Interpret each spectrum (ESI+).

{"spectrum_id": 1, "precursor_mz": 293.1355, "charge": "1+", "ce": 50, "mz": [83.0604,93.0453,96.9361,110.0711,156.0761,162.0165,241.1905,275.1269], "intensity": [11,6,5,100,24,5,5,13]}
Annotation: [M+H]+ of C12H16N6O3; probably His-his, NC(Cc1c[nH]cn1)C(=O)NC(Cc1c[nH]cn1)C(=O)O or a near isomer. Eluted at 937 s.
Ranked candidates for C12H16N6O3 [M+H]+: His-his, NC(Cc1c[nH]cn1)C(=O)NC(Cc1c[nH]cn1)C(=O)O 0.77; something else 0.23
Assigned peaks: m/z 83.0604 C4H7N2+; m/z 93.0453 C5H5N2+; m/z 110.0711 C5H8N3+; m/z 156.0761 C6H10N3O2+

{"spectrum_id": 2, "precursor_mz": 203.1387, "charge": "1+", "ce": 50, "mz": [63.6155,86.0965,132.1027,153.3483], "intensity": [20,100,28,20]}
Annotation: C9H19N2O3+; most likely C9H18N2O3 as [M+H]+. No structure assigned. Likely class: Carboxylic acids and derivatives. Eluted at 936 s.
Ranked candidates for C9H18N2O3 [M+H]+: Ala-Leu, CC(C)CC(NC(=O)C(C)N)C(=O)O 0.39; Ala-Ile, CCC(C)C(NC(=O)C(C)N)C(=O)O 0.10; something else 0.51
Assigned peaks: m/z 86.0965 C5H12N+; m/z 132.1027 C6H14NO2+ loss of C3H5NO

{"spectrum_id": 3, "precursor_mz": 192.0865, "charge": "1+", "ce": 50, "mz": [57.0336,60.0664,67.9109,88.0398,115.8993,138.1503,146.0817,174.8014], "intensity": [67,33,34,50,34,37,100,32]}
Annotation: C7H14NO5+; most likely C7H13NO5 as [M+H]+. No structure assigned. This scan alone may not settle the call. Eluted at 937 s.
Ranked candidates for C7H13NO5 [M+H]+: CC(CO)NC(CC(=O)O)C(=O)O 0.07; CC(NC(C(=O)O)C(C)O)C(=O)O 0.04; something else 0.89
Assigned peaks: m/z 57.0336 C3H5O+; m/z 88.0398 C3H6NO2+; m/z 146.0817 C6H12NO3+ loss of CH2O2

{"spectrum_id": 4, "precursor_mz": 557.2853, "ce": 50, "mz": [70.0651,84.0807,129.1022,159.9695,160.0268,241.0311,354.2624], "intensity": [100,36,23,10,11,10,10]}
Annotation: Small ions: 129.1022 C6H13N2O+, 84.0807 C5H10N+, 70.0651 C4H8N+. Possible markers: 84.0807 (lysine or pipecolate immonium), 70.0651 (proline immonium). Eluted at 935 s.

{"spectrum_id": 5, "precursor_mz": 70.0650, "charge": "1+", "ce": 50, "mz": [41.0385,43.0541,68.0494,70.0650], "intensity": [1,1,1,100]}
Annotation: Ion formula C4H8N+; adduct and structure open. Eluted at 937 s.
Assigned peaks: m/z 41.0385 C3H5+ loss of CH3N; m/z 43.0541 C3H7+ loss of HCN; m/z 70.0650 precursor

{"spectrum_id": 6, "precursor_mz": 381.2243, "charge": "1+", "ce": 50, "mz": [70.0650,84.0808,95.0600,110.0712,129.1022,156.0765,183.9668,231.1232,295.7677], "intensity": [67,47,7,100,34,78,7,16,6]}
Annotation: [M+H]+ of C17H28N6O4; a weak lead is NCCCCC(NC(=O)C1CCCN1)C(=O)NC(Cc1cnc[nH]1)C(=O)O or something close to it. Eluted at 936 s.
Ranked candidates for C17H28N6O4 [M+H]+: NCCCCC(NC(=O)C1CCCN1)C(=O)NC(Cc1cnc[nH]1)C(=O)O 0.67; something else 0.33
Assigned peaks: m/z 70.0650 C4H8N+; m/z 84.0808 C5H10N+; m/z 95.0600 C5H7N2+; m/z 110.0712 C5H8N3+; m/z 129.1022 C6H13N2O+; m/z 156.0765 C6H10N3O2+; m/z 231.1232 C12H15N4O+

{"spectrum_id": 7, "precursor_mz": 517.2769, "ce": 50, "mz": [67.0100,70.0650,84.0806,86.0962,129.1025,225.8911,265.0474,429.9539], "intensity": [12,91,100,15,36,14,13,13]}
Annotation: Small ions: 129.1025 C6H13N2O+, 86.0962 C5H12N+, 84.0806 C5H10N+, 70.0650 C4H8N+. Possible markers: 86.0962 (leucine or isoleucine immonium), 84.0806 (lysine or pipecolate immonium), 70.0650 (proline immonium). The spectrum may be mixed. Eluted at 936 s.

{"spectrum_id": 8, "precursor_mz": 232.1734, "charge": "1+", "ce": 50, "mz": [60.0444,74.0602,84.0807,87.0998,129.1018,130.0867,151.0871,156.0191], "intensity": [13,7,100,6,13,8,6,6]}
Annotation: [M+H]+ of C11H22N2O3; a weak lead is ValylIsoleucine, CCC(C)C(NC(=O)C(N)C(C)C)C(=O)O or something close to it. Likely class: Carboxylic acids and derivatives. What was isolated is the M+1 isotope of that ion. Eluted at 936 s.

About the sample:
Organism or sample type: Escherichia coli
MS platform: Thermo Orbitrap Exploris 240
Strain: clinical isolate
Treatment: untreated growth control
Time: 0 h
Material: culture supernatant
Dataset: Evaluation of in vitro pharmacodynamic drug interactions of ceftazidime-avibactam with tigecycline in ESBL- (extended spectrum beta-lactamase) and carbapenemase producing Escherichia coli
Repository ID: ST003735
